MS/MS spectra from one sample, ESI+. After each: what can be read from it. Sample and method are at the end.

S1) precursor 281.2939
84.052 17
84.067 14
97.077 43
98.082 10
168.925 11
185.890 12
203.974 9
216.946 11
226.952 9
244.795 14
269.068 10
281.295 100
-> Ion formula C18H37N2+; adduct and structure open. This scan alone may not settle the call. RT 960 s.

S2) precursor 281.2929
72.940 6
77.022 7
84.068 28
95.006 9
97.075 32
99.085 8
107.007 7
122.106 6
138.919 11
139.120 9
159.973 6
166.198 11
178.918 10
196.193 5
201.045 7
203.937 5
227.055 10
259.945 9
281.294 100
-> Tentative composition C18H37N2+. This scan alone may not settle the call. RT 960 s.

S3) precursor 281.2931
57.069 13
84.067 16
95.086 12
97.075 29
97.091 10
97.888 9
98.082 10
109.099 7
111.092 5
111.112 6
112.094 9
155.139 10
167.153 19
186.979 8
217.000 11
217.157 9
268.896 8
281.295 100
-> Tentative composition C18H37N2+. This scan alone may not settle the call. RT 961 s.

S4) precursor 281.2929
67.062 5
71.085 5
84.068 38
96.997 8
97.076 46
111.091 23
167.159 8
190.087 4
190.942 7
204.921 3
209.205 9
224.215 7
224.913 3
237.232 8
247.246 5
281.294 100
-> Ion C18H37N2+, likely [M+H]+ of C18H36N2; structure open. This scan alone may not settle the call. Confidence 0.76. RT 962 s.
Possible structures for C18H36N2 [M+H]+ (probability): 2-pentadecyl-4,5-dihydro-1H-imidazole, CCCCCCCCCCCCCCCC1=NCCN1, p=35% | something else, p=65%

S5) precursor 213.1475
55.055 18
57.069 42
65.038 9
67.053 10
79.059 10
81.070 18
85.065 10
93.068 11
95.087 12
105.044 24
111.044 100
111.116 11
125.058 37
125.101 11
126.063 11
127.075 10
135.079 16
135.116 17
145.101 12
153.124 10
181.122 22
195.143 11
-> Peaks explained: 111.044 C6H7O2+, 57.069 C4H9+. Ion C12H21O3+, likely [M+H]+ of C12H20O3; structure open. Confidence 0.89. RT 1003 s.

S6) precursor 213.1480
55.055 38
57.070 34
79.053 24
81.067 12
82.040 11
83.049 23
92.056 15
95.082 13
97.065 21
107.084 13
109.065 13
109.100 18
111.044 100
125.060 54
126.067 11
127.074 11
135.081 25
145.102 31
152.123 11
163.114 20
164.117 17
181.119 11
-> Ion C12H21O3+, likely [M+H]+ of C12H20O3; structure open. Confidence 0.89. RT 1003 s.

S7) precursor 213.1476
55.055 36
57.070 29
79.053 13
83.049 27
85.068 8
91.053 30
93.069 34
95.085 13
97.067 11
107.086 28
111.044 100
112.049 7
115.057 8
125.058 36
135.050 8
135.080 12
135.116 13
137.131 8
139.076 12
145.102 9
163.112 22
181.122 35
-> Ion C12H21O3+, likely [M+H]+ of C12H20O3; structure open. This scan alone may not settle the call. Confidence 0.84. RT 1004 s.

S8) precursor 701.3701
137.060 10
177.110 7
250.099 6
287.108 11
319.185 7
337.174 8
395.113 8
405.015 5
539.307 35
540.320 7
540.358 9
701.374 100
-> Not annotated. RT 1028 s.

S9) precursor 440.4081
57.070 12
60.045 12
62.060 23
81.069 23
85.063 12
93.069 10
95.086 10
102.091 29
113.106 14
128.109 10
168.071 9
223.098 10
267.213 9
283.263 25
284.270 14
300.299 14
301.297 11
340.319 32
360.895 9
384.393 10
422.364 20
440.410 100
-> Peaks explained: 283.263 C18H35O2+, 102.091 C5H12NO+. Tentative composition C27H54NO3+. RT 1074 s.

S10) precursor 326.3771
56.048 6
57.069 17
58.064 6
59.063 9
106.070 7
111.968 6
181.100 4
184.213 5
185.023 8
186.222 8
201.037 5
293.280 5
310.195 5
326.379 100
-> Assigned ions: 186.222 C12H28N+, 58.064 C3H8N+, 57.069 C4H9+. Ion formula C22H48N+; adduct and structure open. RT 1082 s.

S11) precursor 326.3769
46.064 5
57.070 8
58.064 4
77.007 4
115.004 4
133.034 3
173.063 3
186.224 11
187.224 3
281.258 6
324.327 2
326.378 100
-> Peaks explained: 58.064 C3H8N+, 57.070 C4H9+, 46.064 C2H8N+. Tentative composition C22H48N+. RT 1083 s.

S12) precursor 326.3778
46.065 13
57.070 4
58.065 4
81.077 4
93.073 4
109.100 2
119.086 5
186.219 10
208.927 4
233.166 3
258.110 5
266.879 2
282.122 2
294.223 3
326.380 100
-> Main product ions: 58.065 C3H8N+, 57.070 C4H9+, 46.065 C2H8N+. [M]+ of C22H48N; a weak lead is Didecyl-dimethylammonium, CCCCCCCCCC[N+](C)(C)CCCCCCCCCC or something close to it. RT 1083 s.

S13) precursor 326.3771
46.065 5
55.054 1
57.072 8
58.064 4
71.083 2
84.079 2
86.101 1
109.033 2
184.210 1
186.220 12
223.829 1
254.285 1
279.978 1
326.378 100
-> Ion formula C22H48N+; adduct and structure open. This scan alone may not settle the call. RT 1085 s.

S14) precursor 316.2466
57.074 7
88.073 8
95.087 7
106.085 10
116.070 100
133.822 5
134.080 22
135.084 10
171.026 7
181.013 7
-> Ion formula C17H34NO4+; adduct and structure open. This scan alone may not settle the call. Confidence 0.96. RT 1132 s.

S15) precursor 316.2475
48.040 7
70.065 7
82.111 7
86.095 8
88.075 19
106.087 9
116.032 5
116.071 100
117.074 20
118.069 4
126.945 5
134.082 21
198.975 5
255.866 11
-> Ion formula C17H34NO4+; adduct and structure open. This scan alone may not settle the call. Confidence 0.91. RT 1133 s.

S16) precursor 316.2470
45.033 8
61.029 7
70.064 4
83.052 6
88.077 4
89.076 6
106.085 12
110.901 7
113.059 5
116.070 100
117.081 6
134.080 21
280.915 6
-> Tentative composition C17H34NO4+. This scan alone may not settle the call. Confidence 0.87. RT 1133 s.

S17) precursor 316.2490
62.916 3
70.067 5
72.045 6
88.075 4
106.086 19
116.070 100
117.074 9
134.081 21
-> By mass alone: 134.081 C5H12NO3+, 116.070 C5H10NO2+, 106.086 C4H12NO2+, 72.045 C3H6NO+. RT 1135 s.

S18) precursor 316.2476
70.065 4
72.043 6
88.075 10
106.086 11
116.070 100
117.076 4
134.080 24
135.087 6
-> Tentative composition C17H34NO4+. This scan alone may not settle the call. Confidence 0.86. RT 1136 s.

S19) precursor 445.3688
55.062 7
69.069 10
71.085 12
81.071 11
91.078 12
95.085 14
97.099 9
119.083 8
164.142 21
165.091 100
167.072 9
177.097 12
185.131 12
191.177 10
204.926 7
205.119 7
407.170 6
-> By mass alone: 95.085 C7H11+, 71.085 C5H11+. RT 1174 s.

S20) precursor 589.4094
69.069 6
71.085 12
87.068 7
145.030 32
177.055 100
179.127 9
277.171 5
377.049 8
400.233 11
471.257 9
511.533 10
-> Tentative composition C35H57O7+. This scan alone may not settle the call. Confidence 0.78. RT 1184 s.
Possible structures for C35H56O7 [M+H]+ (probability): COc1cc(C=CC(=O)OCC2COC(=O)CCCCCCCCCCCCCCCCCCCCCO2)ccc1O, p=29% | something else, p=71%

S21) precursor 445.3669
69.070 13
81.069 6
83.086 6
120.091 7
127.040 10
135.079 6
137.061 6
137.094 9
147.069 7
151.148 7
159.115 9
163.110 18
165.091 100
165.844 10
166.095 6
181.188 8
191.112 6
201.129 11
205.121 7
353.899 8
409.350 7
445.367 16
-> Ion formula C29H49O3+; adduct and structure open. This scan alone may not settle the call. Confidence 0.95. RT 1185 s.

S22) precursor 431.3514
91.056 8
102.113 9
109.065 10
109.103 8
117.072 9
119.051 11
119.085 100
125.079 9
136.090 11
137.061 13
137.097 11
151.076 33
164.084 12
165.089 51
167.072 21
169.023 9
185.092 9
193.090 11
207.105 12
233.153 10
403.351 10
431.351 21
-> Tentative composition C28H47O3+. This scan alone may not settle the call. RT 1186 s.

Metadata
Source: Nepenthes x ventrata
Mass spectrometer: Bruker Daltonics maXis series
Treatment: untreated (no prey)
Extract: polar (methanol buffer)
Time: 72 h
Method: concentrated injection, positive mode
Material: pitcher tissue
Dataset: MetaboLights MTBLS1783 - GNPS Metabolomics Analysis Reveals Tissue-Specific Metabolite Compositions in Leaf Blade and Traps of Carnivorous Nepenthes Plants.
Tags: GNPS Metabolomics MetaboLights
Repository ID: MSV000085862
